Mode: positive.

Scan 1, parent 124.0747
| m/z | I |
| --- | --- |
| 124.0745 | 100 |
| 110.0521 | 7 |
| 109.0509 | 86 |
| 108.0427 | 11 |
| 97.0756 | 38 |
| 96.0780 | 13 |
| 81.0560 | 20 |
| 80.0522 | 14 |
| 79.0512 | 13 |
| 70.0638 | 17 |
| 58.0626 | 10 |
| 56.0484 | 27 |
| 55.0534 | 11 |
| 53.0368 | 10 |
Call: Likely formula C7H9NO ([M+H]+, ion C7H10NO+). (p = 0.90). Retention time: 0.7 min.
Fragment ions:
- 124.0745 precursor
- 108.0427 C6H6NO+ (CH4 lost)
- 70.0638 C4H8N+ (C3H2O lost)
- 56.0484 C3H6N+ (C4H4O lost)
- 55.0534 C4H7+ (C3H3NO lost)
- 53.0368 C4H5+ (C3H5NO lost)
Candidates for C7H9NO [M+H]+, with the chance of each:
- 2-Amino-4-methylphenol, Cc1ccc(O)c(N)c1, p=25%
- o-Anisidine, COc1ccccc1N, p=3%
- not listed, p=72%

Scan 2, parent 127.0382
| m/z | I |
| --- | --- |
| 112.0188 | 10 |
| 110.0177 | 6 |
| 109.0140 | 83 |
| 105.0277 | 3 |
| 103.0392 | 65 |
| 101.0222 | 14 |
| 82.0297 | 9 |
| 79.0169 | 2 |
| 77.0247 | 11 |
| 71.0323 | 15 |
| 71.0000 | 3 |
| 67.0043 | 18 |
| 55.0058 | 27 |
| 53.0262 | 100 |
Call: Ion formula probably C6H7O3+. A better scan would help confirm this. Retention time: 0.9 min.

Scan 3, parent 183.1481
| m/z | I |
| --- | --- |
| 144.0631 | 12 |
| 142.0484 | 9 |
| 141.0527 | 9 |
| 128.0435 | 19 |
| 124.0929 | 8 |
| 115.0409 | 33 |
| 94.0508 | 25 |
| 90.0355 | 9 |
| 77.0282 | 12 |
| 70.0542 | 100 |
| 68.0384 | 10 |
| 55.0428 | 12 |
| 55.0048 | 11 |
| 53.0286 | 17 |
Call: Ion formula probably C10H19N2O+. A better scan would help confirm this. Some main peaks are unassigned, so the spectrum may be mixed. Retention time: 1.2 min.

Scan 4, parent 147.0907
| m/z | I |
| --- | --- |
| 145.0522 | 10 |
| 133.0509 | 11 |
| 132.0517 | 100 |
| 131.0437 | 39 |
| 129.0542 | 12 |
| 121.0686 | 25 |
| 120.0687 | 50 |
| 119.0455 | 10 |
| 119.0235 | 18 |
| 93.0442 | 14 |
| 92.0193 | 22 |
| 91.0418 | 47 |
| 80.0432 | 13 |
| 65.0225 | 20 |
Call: Ion formula probably C9H11N2+. A better scan would help confirm this. Retention time: 0.9 min.

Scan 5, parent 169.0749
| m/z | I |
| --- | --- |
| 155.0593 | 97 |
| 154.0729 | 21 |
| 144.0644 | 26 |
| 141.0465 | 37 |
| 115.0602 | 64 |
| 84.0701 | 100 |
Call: Composition C11H9N2+; not identified further. A better scan would help confirm this. Retention time: 1.1 min.

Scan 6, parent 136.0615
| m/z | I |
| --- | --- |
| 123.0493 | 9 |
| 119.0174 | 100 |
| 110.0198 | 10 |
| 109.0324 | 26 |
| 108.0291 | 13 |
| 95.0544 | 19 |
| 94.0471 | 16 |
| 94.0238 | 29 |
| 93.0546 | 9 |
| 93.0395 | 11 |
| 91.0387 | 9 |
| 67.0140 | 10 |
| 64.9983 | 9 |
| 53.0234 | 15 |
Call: Composition C5H6N5+; not identified further. A better scan would help confirm this. Some main peaks are unassigned, so the spectrum may be mixed. Retention time: 0.8 min.

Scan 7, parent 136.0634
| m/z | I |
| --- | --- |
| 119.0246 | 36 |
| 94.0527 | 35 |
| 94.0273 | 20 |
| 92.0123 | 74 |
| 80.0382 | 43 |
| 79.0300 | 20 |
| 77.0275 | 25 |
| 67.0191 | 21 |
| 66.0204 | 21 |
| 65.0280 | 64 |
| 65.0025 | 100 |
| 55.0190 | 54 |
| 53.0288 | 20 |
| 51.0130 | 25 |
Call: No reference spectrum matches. Formula: undetermined. Neutral losses: C2H2O to 94.0527. Fragments with one fitting formula: 67.0191 C4H3O+. Retention time: 0.7 min.

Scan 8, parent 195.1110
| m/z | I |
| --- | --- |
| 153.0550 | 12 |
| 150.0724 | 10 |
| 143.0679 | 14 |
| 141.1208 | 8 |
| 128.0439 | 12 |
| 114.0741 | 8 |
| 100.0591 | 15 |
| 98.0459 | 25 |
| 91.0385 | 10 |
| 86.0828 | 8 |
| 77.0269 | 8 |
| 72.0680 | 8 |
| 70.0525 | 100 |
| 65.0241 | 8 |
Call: Likely formula C10H14N2O2 ([M+H]+, ion C10H15N2O2+). A better scan would help confirm this. (p = 0.78). Retention time: 0.9 min.
Candidates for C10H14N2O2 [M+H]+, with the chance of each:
- O=C1C2CCCN2C(=O)C2CCCN12, p=31%
- not listed, p=69%

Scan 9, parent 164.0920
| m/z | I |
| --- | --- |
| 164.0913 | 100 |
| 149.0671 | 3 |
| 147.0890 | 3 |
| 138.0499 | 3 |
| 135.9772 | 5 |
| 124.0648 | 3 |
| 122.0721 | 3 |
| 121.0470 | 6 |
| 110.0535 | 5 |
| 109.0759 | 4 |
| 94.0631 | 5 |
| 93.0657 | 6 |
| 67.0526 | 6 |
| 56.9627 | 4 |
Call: Ion formula probably C7H10N5+. Retention time: 0.5 min.

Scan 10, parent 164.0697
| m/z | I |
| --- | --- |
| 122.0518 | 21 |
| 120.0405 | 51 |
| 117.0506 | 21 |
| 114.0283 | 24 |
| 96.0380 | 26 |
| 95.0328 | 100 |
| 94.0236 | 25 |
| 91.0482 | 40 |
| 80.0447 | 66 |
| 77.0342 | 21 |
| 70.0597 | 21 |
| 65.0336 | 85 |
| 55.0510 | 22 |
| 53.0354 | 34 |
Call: Ion formula probably C9H10NO2+. Some main peaks are unassigned, so the spectrum may be mixed. Retention time: 1.1 min.

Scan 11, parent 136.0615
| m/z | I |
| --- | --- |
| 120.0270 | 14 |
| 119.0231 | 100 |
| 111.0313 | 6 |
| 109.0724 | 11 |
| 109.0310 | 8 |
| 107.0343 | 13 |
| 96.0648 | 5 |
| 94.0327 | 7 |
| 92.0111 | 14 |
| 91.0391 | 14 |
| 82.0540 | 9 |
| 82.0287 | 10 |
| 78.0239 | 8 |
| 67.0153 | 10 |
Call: Ion formula probably C5H6N5+. A better scan would help confirm this. Retention time: 1.1 min.

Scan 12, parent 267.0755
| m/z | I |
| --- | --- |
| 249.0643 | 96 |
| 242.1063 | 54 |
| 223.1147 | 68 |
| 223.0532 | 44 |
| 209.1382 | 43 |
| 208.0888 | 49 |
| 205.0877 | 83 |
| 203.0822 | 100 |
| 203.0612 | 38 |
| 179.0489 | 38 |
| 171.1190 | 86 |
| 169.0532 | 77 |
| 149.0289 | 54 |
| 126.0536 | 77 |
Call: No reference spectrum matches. Formula: undetermined. Neutral losses: H2O to 249.0643, CH2O2 + H2O to 203.0612. Retention time: 0.4 min.

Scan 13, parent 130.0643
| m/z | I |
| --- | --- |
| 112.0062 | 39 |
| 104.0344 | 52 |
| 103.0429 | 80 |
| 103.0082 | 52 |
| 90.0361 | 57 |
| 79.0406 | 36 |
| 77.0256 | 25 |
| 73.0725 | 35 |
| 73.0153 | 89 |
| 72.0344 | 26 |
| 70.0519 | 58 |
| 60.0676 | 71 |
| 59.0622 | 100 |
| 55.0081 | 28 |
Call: Composition C9H8N+; not identified further. A better scan would help confirm this. Retention time: 1.0 min.

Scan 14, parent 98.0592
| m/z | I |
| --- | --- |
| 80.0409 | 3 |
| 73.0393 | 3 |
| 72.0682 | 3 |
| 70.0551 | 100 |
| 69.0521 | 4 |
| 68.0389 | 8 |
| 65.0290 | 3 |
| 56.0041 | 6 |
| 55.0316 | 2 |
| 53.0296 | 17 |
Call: Composition C5H8NO+; not identified further. A better scan would help confirm this. Some main peaks are unassigned, so the spectrum may be mixed. Retention time: 1.2 min.

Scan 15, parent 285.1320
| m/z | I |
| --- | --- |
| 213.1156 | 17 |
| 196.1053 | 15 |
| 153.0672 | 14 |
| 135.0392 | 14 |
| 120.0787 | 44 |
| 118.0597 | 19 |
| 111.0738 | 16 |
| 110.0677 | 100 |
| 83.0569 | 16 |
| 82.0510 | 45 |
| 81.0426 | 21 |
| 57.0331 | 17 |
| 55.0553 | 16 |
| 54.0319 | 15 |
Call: Ion formula probably C15H17N4O2+. Some main peaks are unassigned, so the spectrum may be mixed. Retention time: 0.7 min.

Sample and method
Organism or sample type: Antarctic bacteria
MS platform: Agilent QTOF
Medium: M2
Treatment: sodium nitroprusside (SNP)
Data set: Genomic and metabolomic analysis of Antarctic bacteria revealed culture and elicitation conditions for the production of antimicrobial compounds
Keywords: Metabolome, Antarctic, Bacteria
MassIVE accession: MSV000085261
